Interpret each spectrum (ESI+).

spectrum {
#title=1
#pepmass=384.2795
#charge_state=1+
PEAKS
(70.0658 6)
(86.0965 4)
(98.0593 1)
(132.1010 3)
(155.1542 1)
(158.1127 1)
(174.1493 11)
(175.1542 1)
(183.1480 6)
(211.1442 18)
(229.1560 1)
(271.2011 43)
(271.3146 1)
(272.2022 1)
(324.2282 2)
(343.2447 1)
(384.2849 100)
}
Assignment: Small ions: 174.1493 C9H20NO2+, 86.0965 C5H12N+, 70.0658 C4H8N+. tR 4.4 min.

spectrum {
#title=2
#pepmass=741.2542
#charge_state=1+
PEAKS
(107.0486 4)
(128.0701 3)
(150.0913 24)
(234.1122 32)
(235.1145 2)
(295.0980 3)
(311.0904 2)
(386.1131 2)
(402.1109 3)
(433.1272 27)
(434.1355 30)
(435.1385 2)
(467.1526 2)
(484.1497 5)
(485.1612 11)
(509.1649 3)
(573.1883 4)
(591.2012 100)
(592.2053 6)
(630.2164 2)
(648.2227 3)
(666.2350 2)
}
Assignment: Candidate ion formulas, none certain: C29H45N2O20+, score 0.16. tR 4.5 min.

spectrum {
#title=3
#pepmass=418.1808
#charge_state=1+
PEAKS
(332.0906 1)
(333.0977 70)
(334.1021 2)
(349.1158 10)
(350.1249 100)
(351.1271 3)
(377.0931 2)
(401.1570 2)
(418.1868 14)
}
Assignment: Candidate ion formulas, none certain: C18H32N3O4S2+, score 0.15. tR 4.4 min.

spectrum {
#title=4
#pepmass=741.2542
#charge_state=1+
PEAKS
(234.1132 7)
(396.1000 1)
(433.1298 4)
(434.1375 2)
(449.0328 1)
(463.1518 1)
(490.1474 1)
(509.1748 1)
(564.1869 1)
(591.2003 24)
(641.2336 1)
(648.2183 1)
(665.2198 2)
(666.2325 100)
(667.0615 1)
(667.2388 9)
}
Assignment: Candidate ion formulas, none certain: C29H45N2O20+, score 0.08. tR 4.5 min.

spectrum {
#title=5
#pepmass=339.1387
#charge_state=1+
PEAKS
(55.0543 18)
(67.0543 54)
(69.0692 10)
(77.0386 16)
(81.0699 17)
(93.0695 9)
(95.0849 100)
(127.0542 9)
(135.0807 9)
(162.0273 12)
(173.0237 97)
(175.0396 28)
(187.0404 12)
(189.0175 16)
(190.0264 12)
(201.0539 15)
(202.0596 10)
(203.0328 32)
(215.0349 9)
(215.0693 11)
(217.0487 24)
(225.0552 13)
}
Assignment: Likely metal adduct ion. Confidence 0.51. tR 4.4 min.

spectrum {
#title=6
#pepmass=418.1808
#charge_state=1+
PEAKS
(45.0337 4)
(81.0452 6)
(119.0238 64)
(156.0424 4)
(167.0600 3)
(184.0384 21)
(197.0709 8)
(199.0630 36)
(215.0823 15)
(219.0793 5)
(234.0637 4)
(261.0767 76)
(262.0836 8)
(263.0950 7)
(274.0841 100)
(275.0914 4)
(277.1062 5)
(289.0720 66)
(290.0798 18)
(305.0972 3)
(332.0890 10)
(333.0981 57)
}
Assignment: Candidate ion formulas, none certain: C17H28N3O9+, score 0.18; C18H32N3O4S2+, score 0.08. Small ions: 81.0452 C4H5N2+. tR 4.4 min.

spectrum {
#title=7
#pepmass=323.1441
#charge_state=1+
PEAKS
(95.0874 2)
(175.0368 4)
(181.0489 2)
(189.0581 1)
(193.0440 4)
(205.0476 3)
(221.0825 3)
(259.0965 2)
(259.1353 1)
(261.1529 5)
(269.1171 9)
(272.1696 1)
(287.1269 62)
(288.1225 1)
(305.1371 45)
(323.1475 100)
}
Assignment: Candidate ion formulas, none certain: C15H24NaO6+, score 0.09. tR 4.5 min.

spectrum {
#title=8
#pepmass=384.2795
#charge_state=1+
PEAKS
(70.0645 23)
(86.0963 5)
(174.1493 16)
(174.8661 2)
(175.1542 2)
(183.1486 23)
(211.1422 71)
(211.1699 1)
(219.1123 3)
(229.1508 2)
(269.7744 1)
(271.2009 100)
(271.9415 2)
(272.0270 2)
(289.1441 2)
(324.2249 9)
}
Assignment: Small ions: 174.1493 C9H20NO2+, 70.0645 C4H8N+. tR 4.5 min.

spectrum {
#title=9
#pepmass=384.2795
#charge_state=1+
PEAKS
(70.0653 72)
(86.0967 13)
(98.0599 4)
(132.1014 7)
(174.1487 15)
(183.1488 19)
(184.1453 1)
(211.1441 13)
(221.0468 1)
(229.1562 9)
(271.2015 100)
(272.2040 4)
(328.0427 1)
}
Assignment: Small ions: 86.0967 C5H12N+, 70.0653 C4H8N+. tR 4.4 min.

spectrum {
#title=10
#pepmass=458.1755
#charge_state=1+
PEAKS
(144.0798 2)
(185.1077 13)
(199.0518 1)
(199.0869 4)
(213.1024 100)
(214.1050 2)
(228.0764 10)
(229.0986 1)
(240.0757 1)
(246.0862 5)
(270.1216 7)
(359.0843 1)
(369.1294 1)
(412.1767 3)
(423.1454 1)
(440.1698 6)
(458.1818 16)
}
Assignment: Candidate ion formulas, none certain: C15H34NNaO11P+, score 0.21. tR 4.4 min.

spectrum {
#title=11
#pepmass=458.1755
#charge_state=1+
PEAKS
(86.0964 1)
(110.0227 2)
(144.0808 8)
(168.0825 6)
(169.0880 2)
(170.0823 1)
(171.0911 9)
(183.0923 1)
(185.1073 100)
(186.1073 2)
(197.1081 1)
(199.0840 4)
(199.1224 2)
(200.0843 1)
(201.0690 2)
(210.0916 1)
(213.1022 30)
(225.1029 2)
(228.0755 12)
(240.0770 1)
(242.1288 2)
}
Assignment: Small ions: 171.0911 C11H11N2+, 144.0808 C10H10N+. tR 4.4 min.

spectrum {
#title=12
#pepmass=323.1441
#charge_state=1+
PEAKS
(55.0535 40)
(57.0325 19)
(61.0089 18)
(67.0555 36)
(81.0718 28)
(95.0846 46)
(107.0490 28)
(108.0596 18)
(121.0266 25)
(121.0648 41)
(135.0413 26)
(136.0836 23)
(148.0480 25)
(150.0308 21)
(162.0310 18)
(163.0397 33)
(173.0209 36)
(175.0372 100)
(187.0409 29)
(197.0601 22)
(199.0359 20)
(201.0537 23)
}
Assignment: Small ions: 95.0846 C7H11+, 57.0325 C3H5O+, 55.0535 C4H7+. tR 4.5 min.

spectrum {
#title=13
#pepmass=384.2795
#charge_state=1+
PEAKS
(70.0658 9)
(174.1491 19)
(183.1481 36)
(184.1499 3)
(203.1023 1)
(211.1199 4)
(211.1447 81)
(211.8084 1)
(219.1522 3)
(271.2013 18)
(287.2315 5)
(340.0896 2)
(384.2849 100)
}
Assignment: Small ions: 174.1491 C9H20NO2+, 70.0658 C4H8N+. tR 4.5 min.

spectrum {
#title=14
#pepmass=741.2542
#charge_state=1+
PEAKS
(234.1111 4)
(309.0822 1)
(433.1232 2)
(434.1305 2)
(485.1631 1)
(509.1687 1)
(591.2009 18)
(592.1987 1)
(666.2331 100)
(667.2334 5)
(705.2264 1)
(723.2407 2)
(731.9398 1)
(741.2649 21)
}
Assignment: Candidate ion formulas, none certain: C29H45N2O20+, score 0.47. tR 4.4 min.

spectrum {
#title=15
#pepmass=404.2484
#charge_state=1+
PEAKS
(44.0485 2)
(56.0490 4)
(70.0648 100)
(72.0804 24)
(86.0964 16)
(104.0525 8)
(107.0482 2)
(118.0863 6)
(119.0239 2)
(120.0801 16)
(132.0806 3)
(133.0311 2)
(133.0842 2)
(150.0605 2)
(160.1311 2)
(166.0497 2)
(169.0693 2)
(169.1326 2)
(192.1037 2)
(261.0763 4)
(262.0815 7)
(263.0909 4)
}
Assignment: Small ions: 120.0801 C8H10N+, 118.0863 C5H12NO2+, 86.0964 C5H12N+, 72.0804 C4H10N+, 70.0648 C4H8N+. tR 4.4 min.

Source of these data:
Sample origin: Penicillium atrosanguineum
Mass spectrometer: 6545 Q-TOF LC/MS
Preparation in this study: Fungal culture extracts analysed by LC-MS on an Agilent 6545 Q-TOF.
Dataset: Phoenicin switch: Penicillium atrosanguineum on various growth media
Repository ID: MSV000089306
